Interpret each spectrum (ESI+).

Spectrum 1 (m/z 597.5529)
(105.0695; 7) <C8H9+>
(123.1162; 9) <C9H15+>
(208.0296; 17)
(221.1886; 22) <C15H25O+>
(283.0444; 13)
(313.2742; 100) <C19H37O3+>
(341.3035; 20) <C21H41O3+>
(579.5349; 23) <C37H71O4+ (loss of H2O)>
(579.5864; 11)
(579.7181; 12)
(580.5388; 4)
What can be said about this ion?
Best ion formula, uncertain: C37H73O5+. Likely class: Glycerolipids. Retention time: 7.1 min.

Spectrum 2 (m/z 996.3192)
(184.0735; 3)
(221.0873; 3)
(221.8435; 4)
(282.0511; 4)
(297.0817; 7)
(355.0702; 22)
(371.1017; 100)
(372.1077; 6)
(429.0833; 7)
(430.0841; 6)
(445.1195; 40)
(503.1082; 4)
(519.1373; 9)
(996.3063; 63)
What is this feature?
Likely siloxane background ion. Retention time: 6.9 min.

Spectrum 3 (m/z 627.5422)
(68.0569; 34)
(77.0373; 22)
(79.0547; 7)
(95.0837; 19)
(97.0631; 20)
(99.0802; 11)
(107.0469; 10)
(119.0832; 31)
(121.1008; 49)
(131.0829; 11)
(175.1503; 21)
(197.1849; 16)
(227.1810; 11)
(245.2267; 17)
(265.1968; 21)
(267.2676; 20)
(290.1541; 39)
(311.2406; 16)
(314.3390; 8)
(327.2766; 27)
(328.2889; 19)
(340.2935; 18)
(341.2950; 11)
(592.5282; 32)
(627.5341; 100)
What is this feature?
Best ion formula, uncertain: C41H71O4+. A better scan would help confirm this. Retention time: 6.9 min.

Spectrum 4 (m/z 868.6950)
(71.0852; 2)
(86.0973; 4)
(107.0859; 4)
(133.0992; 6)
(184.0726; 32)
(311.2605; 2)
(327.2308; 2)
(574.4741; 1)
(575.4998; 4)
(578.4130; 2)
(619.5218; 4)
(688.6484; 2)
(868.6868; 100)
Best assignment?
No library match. No formula scored well. By mass alone: 107.0859 C8H11+, 86.0973 C5H12N+, 71.0852 C5H11+. Retention time: 7.1 min.

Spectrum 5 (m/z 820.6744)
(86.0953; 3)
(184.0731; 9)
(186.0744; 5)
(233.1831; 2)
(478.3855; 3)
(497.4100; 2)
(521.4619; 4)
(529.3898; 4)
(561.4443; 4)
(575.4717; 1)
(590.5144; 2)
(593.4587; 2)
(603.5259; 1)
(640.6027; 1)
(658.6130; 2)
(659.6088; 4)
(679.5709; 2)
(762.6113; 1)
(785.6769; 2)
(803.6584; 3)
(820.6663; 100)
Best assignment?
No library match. No formula scored well. Mass differences fit C6H10O5 to 658.6130, C6H12O6 to 640.6027. By mass alone: 86.0953 C5H12N+. Retention time: 7.1 min.

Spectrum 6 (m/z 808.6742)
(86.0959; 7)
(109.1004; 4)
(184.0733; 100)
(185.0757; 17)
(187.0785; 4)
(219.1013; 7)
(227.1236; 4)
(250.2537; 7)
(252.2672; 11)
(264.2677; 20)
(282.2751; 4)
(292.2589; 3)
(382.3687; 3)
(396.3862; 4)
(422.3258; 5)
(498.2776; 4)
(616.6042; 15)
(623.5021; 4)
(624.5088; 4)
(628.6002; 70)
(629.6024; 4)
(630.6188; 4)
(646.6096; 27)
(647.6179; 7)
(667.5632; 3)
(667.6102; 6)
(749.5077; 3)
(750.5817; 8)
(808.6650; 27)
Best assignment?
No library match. No formula scored well. Mass differences fit C6H12O6 to 628.6002. By mass alone: 86.0959 C5H12N+. Retention time: 7.0 min.

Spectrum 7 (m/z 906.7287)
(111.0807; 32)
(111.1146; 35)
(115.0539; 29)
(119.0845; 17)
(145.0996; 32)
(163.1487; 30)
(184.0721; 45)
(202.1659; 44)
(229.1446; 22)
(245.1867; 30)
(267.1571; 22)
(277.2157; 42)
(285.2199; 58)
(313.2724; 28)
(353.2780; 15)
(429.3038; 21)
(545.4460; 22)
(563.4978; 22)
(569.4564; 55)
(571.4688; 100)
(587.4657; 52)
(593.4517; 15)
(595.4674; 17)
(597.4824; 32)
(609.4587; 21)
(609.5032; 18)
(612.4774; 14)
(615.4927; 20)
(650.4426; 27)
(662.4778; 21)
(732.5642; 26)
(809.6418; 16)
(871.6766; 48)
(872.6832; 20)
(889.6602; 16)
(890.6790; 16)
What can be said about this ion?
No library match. No formula scored well. By mass alone: 163.1487 C12H19+, 115.0539 C9H7+, 111.0807 C7H11O+. Retention time: 7.0 min.

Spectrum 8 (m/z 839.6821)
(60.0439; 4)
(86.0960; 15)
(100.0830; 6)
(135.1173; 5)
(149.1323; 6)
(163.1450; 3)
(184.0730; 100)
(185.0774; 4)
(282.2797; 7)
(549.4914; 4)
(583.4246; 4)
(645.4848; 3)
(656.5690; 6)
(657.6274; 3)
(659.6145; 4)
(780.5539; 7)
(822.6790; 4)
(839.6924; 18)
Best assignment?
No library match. No formula scored well. By mass alone: 149.1323 C11H17+, 86.0960 C5H12N+. Retention time: 7.1 min.

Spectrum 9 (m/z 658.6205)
(60.0446; 15) <C2H6NO+>
(69.0689; 15) <C5H9+>
(81.0720; 13)
(87.0414; 14)
(89.0604; 18)
(100.1000; 9)
(109.1033; 8)
(125.0972; 22)
(133.1034; 15)
(137.1315; 35) <C10H17+>
(145.1010; 29) <C11H13+>
(147.1176; 15) <C11H15+>
(161.1328; 24) <C12H17+>
(179.1751; 13)
(192.1708; 14)
(203.1432; 8) <C14H19O+>
(217.1924; 10)
(229.2023; 7)
(233.2236; 13)
(257.2279; 16)
(258.2325; 11) <C19H30+•>
(262.2543; 37) <C18H32N+>
(269.1379; 17)
(274.2536; 89) <C19H32N+>
(275.2389; 27)
(292.2624; 100) <C19H34NO+>
(303.2305; 8) <C20H31O2+>
(313.2673; 9)
(349.3452; 15) <C24H45O+>
(366.3740; 31) <C24H48NO+>
(415.2484; 11)
(417.3338; 9) <C27H45O3+>
(622.5900; 10) <C43H76NO+ (loss of 2 H2O)>
(640.5999; 78) <C43H78NO2+ (loss of H2O)>
(641.4818; 19)
(641.6012; 11)
What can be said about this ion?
Tentatively the lipid Cer 43:4;O2 (C43H79NO3, [M+H]+). Retention time: 7.1 min.

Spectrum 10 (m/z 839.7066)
(86.0976; 4)
(87.1016; 4)
(145.0990; 3)
(184.0733; 100) <C5H15NO4P+>
(272.2371; 6) <C19H30N+>
(634.5828; 5)
(656.5649; 7)
(659.6204; 4)
(780.5598; 14)
(821.6843; 3)
Best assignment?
Ion C49H96N2O6P+, likely [M+H]+ of C49H95N2O6P; structure open. Retention time: 7.1 min.

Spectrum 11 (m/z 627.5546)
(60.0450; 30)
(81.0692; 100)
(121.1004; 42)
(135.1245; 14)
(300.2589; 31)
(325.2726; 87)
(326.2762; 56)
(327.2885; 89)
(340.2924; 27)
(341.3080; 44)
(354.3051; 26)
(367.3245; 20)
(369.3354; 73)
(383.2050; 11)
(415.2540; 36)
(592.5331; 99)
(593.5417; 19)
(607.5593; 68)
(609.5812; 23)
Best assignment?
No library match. No formula scored well. By mass alone: 121.1004 C9H13+, 81.0692 C6H9+, 60.0450 C2H6NO+. Retention time: 7.2 min.

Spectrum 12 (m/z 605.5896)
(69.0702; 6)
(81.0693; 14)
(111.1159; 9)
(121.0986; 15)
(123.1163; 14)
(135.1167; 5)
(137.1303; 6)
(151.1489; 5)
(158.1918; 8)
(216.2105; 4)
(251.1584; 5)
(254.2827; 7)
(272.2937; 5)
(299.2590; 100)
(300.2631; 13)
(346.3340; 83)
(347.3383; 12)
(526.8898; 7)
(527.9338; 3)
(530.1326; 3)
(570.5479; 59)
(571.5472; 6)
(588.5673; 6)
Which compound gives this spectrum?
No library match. No formula scored well. Mass differences fit H2O + NH3 to 570.5479. By mass alone: 151.1489 C11H19+, 123.1163 C9H15+, 111.1159 C8H15+, 81.0693 C6H9+, 69.0702 C5H9+. Retention time: 6.9 min.

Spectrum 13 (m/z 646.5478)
(80.9523; 4)
(93.0714; 23)
(95.0864; 35) <C7H11+>
(111.1160; 8) <C8H15+>
(119.0841; 4)
(123.1160; 7) <C9H15+>
(131.0858; 9) <C10H11+>
(133.1014; 10) <C10H13+>
(145.1003; 16) <C11H13+>
(149.0971; 34)
(163.1493; 11)
(175.1477; 23) <C13H19+>
(179.1788; 18) <C13H23+>
(199.1467; 9) <C15H19+>
(201.1640; 14) <C15H21+>
(203.1427; 9) <C14H19O+>
(207.1720; 9)
(217.1917; 5)
(224.1207; 8)
(229.1551; 19)
(267.2085; 22)
(271.2625; 9) <C17H35O2+>
(291.2308; 15) <C19H31O2+>
(299.2535; 4)
(307.2232; 14)
(313.2708; 25)
(313.7776; 5)
(327.2895; 100) <C20H39O3+>
(328.2877; 35)
(339.2883; 11) <C21H39O3+>
(347.2543; 13)
(359.2572; 40) <C23H35O3+>
(387.2885; 8) <C25H39O3+>
(564.4704; 51) <C35H64O5+•>
(565.3113; 9)
(611.8459; 5)
Identity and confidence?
Ion C40H72NO5+, likely [M+NH4]+ of C40H68O5; structure open. Likely class: Glycerolipids. Retention time: 6.7 min.

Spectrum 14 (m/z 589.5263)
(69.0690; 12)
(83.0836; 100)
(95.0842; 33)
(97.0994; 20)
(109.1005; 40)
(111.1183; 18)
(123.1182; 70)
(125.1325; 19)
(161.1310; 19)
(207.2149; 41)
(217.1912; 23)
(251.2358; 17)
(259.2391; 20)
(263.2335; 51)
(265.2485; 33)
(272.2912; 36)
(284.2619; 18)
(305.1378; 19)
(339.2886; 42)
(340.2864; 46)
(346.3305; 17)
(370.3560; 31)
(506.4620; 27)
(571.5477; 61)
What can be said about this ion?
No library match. No formula scored well. By mass alone: 125.1325 C9H17+, 109.1005 C8H13+, 69.0690 C5H9+. Retention time: 6.9 min.

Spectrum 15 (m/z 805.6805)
(71.0727; 9)
(100.1106; 8)
(124.9980; 13) <C4HN2O3+>
(173.1326; 6) <C13H17+>
(184.0727; 100) <C5H15NO4P+>
(185.0765; 11)
(260.2366; 5) <C18H30N+>
(335.3271; 4)
(385.2768; 5)
(420.3216; 5) <C22H47NO4P+>
(421.3270; 5)
(580.5438; 6)
(644.5916; 8)
(664.5579; 3)
(757.6108; 9)
(805.6701; 48) <C45H94N2O7P+ precursor>
Best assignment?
Best ion formula, uncertain: C45H94N2O7P+. Retention time: 6.9 min.

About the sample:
Instrument: 6560 Q-TOF LC/MS
Study design: Untargeted LC-HRMS lipidomics platform applied to zebrafish liver tissue.
Run type: pooled QC
Dataset: Lipidomics of zebrafish liver tissues
